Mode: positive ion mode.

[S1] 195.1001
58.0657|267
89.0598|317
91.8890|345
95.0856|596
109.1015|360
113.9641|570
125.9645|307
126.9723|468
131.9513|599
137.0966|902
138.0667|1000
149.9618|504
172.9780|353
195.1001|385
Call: Ion formula probably C9H16NaO3+. The call may need more than this one scan. tR 180 s.

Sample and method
Sample origin: Homo sapiens
Mass spectrometer: Q Exactive
Study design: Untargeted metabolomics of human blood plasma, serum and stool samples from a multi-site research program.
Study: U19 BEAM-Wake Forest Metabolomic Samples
